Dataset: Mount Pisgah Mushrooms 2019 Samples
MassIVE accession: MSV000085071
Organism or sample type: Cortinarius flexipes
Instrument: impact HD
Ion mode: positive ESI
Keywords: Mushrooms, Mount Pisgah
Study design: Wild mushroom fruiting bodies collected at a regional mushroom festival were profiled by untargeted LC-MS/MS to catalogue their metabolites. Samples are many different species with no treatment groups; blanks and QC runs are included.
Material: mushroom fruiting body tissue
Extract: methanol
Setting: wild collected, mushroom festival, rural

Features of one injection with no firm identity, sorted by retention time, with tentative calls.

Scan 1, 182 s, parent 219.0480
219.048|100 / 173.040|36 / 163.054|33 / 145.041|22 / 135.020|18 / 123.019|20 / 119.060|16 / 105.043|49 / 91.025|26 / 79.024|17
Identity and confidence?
By mass alone: 123.019 C5H3N2O2+. Formula: undetermined. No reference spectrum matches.

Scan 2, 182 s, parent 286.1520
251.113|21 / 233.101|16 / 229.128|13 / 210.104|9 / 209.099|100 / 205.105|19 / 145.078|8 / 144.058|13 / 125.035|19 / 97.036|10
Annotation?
Losses from the precursor: H2O + NH3 to 251.113. Formula: undetermined. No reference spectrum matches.

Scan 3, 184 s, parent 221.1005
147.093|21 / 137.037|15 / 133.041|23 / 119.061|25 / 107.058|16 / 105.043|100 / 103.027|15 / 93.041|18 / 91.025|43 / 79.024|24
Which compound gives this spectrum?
Formula: undetermined. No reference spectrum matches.

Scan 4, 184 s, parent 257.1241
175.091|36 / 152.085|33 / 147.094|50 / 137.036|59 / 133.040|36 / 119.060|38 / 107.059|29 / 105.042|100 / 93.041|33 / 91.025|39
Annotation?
By mass alone: 119.060 C7H7N2+. Formula: undetermined. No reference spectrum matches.

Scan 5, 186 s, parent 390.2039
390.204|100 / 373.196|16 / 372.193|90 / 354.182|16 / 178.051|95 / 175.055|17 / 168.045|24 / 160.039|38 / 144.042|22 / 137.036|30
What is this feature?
Losses from the precursor: H2O to 372.193, 2 H2O to 354.182. Formula: undetermined. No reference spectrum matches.

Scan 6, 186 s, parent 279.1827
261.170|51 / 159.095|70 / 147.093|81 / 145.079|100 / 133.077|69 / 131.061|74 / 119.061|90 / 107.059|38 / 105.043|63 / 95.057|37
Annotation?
By mass alone: 119.061 C7H7N2+. Formula: undetermined. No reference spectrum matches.

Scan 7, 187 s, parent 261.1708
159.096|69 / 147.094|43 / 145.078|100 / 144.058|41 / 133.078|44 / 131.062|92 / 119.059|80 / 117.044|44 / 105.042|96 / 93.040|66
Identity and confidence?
By mass alone: 117.044 C7H5N2+. Formula: undetermined. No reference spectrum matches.

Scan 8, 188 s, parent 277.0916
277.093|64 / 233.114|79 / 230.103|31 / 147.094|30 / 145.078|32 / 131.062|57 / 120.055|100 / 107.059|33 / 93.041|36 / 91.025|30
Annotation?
By mass alone: 120.055 C6H6N3+. Formula: undetermined. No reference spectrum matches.

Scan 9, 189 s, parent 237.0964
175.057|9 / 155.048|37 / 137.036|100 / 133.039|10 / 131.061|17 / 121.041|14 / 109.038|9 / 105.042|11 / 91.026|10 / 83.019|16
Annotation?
Formula: undetermined. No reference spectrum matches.

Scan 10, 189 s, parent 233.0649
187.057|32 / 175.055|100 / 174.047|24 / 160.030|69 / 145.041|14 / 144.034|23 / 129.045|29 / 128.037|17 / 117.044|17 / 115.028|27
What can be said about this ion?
By mass alone: 117.044 C7H5N2+. Formula: undetermined. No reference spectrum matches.

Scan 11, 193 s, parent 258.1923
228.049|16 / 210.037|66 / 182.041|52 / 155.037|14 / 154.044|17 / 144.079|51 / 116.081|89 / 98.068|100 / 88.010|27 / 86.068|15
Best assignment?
By mass alone: 116.081 C4H10N3O+. Formula: undetermined. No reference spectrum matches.

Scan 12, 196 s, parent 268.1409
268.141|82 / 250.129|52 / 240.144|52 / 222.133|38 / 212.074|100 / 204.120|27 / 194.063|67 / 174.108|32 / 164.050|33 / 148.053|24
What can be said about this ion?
Losses from the precursor: H2O to 250.129. Formula: undetermined. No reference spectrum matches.

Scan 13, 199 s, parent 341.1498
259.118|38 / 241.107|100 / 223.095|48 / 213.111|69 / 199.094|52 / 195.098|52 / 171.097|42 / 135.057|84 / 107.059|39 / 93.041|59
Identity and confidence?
Formula: undetermined. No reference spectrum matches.

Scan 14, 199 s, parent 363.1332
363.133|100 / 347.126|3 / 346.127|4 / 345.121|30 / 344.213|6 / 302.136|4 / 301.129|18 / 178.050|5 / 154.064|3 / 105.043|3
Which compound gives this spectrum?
Ion formula probably C19H20N2NaO4+. (p = 0.58).
Annotated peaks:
363.133 C19H20N2NaO4+ (precursor)
345.121 C19H18N2NaO3+ (loss of H2O)
178.050 C9H8NO3+ (loss of C10H12NNaO)
154.064 C11H8N+
105.043 C4H6N2Na+

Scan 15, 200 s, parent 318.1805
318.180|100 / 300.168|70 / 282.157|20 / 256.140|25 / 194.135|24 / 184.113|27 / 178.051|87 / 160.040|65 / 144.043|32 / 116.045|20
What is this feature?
Losses from the precursor: 2 H2O to 282.157. Formula: undetermined. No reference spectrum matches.

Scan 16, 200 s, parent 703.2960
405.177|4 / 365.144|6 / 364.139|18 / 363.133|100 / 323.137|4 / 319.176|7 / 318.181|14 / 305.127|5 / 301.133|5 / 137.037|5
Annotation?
Tentative formulas, best first: C38H44FN4O6S+ 0.84. If right, neutral C38H43FN4O6S, [M+H]+. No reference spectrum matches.

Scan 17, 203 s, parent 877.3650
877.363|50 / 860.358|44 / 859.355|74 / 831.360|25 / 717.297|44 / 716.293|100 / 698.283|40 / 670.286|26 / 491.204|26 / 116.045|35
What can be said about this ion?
Losses from the precursor: H2O to 859.355, CH2O2 to 831.360. Formula: undetermined. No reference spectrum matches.

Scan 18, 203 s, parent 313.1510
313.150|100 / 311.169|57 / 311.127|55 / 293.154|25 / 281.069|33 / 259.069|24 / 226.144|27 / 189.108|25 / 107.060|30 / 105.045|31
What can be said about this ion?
By mass alone: 107.060 C6H7N2+, 105.045 C6H5N2+. Formula: undetermined. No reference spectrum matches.

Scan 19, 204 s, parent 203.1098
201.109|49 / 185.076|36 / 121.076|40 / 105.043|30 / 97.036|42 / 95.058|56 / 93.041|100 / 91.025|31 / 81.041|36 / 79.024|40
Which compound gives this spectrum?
Formula: undetermined. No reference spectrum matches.

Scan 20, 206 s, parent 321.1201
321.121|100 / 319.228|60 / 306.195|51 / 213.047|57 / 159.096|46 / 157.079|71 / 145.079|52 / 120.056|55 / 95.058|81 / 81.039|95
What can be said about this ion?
Formula: undetermined. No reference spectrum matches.

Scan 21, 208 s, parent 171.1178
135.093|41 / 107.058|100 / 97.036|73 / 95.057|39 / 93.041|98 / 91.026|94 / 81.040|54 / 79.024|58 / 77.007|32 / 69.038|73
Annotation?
Formula: undetermined. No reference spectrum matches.

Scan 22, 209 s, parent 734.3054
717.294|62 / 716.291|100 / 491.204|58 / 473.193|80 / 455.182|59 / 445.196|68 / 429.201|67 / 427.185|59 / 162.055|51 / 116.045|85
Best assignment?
Losses from the precursor: H2O to 716.291. Tentative formulas, best first: C39H46FN3O8P+ 0.34. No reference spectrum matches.

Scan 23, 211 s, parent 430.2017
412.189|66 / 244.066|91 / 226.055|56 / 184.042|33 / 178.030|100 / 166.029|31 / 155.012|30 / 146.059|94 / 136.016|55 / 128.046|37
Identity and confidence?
Losses from the precursor: H2O to 412.189. Formula: undetermined. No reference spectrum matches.

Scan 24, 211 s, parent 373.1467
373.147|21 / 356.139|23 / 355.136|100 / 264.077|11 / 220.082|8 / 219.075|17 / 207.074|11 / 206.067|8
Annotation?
Ion formula probably C22H18FN4O+. (p = 0.63).
Annotated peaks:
373.147 C22H18FN4O+ (precursor)
355.136 C22H16FN4+ (loss of H2O)

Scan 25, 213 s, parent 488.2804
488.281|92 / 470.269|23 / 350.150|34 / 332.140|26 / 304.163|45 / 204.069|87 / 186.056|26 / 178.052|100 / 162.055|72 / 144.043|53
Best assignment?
Losses from the precursor: H2O to 470.269. Formula: undetermined. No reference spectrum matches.

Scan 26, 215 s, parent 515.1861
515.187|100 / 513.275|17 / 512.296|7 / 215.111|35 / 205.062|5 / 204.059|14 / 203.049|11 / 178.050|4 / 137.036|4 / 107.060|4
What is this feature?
By mass alone: 107.060 C6H7N2+. Formula: undetermined. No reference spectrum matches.

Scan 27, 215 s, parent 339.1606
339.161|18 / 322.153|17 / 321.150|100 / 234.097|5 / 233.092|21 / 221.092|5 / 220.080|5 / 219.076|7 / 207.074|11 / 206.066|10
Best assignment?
Ion formula probably C21H23O4+. (p = 0.80).
Annotated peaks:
339.161 C21H23O4+ (precursor)
321.150 C21H21O3+ (loss of H2O)

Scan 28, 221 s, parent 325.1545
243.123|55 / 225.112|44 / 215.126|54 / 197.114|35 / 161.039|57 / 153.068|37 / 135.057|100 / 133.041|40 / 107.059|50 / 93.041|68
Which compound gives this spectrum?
Ion formula probably C19H21N2O3+. Some main peaks are unassigned, so the spectrum may be mixed.

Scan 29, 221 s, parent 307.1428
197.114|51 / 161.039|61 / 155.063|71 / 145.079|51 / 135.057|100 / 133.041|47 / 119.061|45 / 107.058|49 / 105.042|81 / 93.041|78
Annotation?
By mass alone: 119.061 C7H7N2+. Formula: undetermined. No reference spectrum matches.

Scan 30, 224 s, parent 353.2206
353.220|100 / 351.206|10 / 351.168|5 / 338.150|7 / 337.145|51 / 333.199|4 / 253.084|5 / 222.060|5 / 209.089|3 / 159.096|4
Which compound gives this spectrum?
Ion formula probably C20H30N2NaO2+. A better scan would help confirm this.

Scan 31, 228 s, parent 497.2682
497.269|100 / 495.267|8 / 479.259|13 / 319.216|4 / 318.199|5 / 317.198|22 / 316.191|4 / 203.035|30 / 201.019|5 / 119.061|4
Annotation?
By mass alone: 119.061 C7H7N2+. Formula: undetermined. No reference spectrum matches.

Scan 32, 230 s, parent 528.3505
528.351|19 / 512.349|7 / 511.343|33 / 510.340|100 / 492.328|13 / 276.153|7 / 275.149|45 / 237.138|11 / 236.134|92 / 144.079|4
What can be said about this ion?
Losses from the precursor: H2O to 510.340, 2 H2O to 492.328. Formula: undetermined. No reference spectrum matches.

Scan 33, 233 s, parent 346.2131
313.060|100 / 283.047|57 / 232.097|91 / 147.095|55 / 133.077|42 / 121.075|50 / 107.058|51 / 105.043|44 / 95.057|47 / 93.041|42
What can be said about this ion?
By mass alone: 121.075 C7H9N2+. Formula: undetermined. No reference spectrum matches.

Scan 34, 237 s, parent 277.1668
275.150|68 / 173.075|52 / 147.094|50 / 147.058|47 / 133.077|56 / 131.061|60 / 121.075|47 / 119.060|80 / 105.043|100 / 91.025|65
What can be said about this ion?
By mass alone: 121.075 C7H9N2+, 119.060 C7H7N2+. Formula: undetermined. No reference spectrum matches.
